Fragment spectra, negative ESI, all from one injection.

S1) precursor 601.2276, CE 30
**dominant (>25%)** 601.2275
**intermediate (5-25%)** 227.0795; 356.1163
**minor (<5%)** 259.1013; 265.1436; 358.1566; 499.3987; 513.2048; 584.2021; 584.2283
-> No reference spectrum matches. Ranked ion formulas (unconfirmed): C32H33N4O8- (90% of fragment height). Precursor loses NH3 to 584.2021. RT 7.2 min.

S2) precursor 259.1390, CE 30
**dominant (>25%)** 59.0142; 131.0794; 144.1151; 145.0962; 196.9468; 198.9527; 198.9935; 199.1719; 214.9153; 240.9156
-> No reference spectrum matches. No formula scored well. By mass alone: 59.0142 C2H3O2-. The spectrum may be mixed. RT 7.2 min.

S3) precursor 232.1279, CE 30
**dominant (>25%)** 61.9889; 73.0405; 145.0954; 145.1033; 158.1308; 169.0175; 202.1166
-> Best ion formula, uncertain: C9H18N3O4-. This scan alone may not settle the call. RT 7.2 min.

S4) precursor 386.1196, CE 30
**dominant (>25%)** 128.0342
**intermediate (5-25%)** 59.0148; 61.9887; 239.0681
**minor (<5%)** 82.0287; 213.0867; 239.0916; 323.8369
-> Best ion formula, uncertain: C15H20N3O9-. This scan alone may not settle the call. RT 7.3 min.
Assigned peaks: m/z 239.0681 C10H11N2O5- (loss of C5H9NO4); m/z 128.0342 C5H6NO3-; m/z 59.0148 C2H3O2-

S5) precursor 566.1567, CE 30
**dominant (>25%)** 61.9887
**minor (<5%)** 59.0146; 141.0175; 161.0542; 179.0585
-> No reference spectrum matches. No formula scored well. RT 7.3 min.

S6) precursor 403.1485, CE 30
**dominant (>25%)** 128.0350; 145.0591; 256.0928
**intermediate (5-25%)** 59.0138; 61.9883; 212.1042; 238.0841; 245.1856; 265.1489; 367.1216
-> Best ion formula, uncertain: C15H23N4O9-. RT 7.5 min.
Assigned peaks: m/z 256.0928 C10H14N3O5- (loss of C5H9NO4); m/z 238.0841 C10H12N3O4- (loss of C5H11NO5); m/z 212.1042 C9H14N3O3- (loss of C6H9NO6); m/z 128.0350 C5H6NO3-; m/z 59.0138 C2H3O2-

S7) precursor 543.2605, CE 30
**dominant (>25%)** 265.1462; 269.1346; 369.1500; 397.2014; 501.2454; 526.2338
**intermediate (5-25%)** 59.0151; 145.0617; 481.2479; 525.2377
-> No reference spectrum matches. Ranked ion formulas (unconfirmed): C29H34F3N4O3- (94% of fragment height). Precursor loses NH3 to 526.2338, C6H10O4 to 397.2014. By mass alone: 59.0151 C2H3O2-. RT 7.8 min.

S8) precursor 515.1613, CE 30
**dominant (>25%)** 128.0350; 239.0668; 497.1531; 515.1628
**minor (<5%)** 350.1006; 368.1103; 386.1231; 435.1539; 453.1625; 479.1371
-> C20H27N4O12-; most likely C20H28N4O12 as [M-H]-. No structure assigned. RT 7.8 min.
Structure candidates for C20H28N4O12 [M-H]-, most likely first: O=C(O)CCC(NC(=O)C(CCC(=O)O)NC(=O)C(CCC(=O)O)NC(=O)C1CCC(=O)N1)C(=O)O (in silico), p=0.13; O=C(O)CCC1NC(=O)C(CCC(=O)O)NC(=O)C(CCC(=O)O)NC(=O)C(CCC(=O)O)NC1=O (in silico), p=0.07; not listed, p=0.80
Assigned peaks: m/z 515.1628 precursor; m/z 497.1531 C20H25N4O11- (loss of H2O); m/z 239.0668 C10H11N2O5-; m/z 128.0350 C5H6NO3-

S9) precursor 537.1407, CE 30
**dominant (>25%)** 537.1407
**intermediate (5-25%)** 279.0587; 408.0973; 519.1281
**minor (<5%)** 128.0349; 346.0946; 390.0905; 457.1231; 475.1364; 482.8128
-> C20H26N4NaO12-; most likely C20H28N4O12 as [M+Na-2H]-. No structure assigned. This ion alone may not settle the call. RT 7.8 min.
Assigned peaks: m/z 537.1407 precursor; m/z 408.0973 C18H18NO10- (loss of C2H8N3NaO2); m/z 390.0905 C15H17N3NaO8- (loss of C5H9NO4); m/z 128.0349 C5H6NO3-

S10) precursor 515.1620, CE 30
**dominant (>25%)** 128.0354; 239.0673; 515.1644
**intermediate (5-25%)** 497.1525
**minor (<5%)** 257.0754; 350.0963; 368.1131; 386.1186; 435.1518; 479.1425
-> C20H27N4O12-; most likely C20H28N4O12 as [M-H]-. No structure assigned. RT 7.9 min.
Structure candidates for C20H28N4O12 [M-H]-, most likely first: O=C(O)CCC(NC(=O)C(CCC(=O)O)NC(=O)C(CCC(=O)O)NC(=O)C1CCC(=O)N1)C(=O)O (in silico), p=0.13; O=C(O)CCC1NC(=O)C(CCC(=O)O)NC(=O)C(CCC(=O)O)NC(=O)C(CCC(=O)O)NC1=O (in silico), p=0.07; not listed, p=0.80
Assigned peaks: m/z 515.1644 precursor; m/z 497.1525 C20H25N4O11- (loss of H2O); m/z 386.1186 C15H20N3O9- (loss of C5H7NO3); m/z 239.0673 C10H11N2O5-; m/z 128.0354 C5H6NO3-

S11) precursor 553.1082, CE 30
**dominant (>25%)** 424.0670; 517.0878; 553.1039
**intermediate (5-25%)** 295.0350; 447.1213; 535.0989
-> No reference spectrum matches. Ranked ion formulas (unconfirmed): C24H26O13P- (100% of fragment height); C26H21N2O12- (100% of fragment height). Precursor loses H2O to 535.0989, 2 H2O to 517.0878, C5H7NO3 to 424.0670. RT 7.9 min.

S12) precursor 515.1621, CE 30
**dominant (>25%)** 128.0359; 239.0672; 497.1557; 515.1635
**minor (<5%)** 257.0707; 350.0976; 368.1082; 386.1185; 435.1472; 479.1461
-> C20H27N4O12-; most likely C20H28N4O12 as [M-H]-. No structure assigned. RT 7.9 min.
Structure candidates for C20H28N4O12 [M-H]-, most likely first: O=C(O)CCC(NC(=O)C(CCC(=O)O)NC(=O)C(CCC(=O)O)NC(=O)C1CCC(=O)N1)C(=O)O (in silico), p=0.13; O=C(O)CCC1NC(=O)C(CCC(=O)O)NC(=O)C(CCC(=O)O)NC(=O)C(CCC(=O)O)NC1=O (in silico), p=0.07; not listed, p=0.80
Assigned peaks: m/z 515.1635 precursor; m/z 497.1557 C20H25N4O11- (loss of H2O); m/z 479.1461 C20H23N4O10- (loss of 2 H2O); m/z 386.1185 C15H20N3O9- (loss of C5H7NO3); m/z 368.1082 C15H18N3O8- (loss of C5H9NO4); m/z 239.0672 C10H11N2O5-; m/z 128.0359 C5H6NO3-

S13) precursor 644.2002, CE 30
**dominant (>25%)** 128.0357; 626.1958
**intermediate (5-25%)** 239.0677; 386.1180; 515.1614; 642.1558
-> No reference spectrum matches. No formula scored well. Precursor loses C5H7NO3 to 515.1614. By mass alone: 128.0357 C5H6NO3-. RT 8.1 min.

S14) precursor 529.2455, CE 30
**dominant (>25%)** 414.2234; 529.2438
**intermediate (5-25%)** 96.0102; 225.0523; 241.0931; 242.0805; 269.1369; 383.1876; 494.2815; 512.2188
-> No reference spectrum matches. No formula scored well. Precursor loses NH3 to 512.2188, C6H10O4 to 383.1876. By mass alone: 96.0102 C4H2NO2-. RT 8.1 min.

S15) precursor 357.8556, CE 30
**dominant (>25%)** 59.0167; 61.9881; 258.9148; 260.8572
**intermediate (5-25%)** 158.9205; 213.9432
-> Reads as inorganic or metal-containing ion. This scan alone may not settle the call. The spectrum may be mixed. RT 8.3 min.

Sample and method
Instrument: ABI Sciex 6600 TripleTOF
Preparation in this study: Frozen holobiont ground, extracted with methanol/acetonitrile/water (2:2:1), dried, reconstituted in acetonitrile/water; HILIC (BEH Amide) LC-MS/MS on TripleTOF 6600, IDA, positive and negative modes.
Run type: pooled QC
Method: HILIC, negative mode
Sample: material: Holobiont; sample source: holobiont; chromatography: HILIC; ACQUITY UPLC BEH Amide (100 x 2.1mm,1.7um)
Data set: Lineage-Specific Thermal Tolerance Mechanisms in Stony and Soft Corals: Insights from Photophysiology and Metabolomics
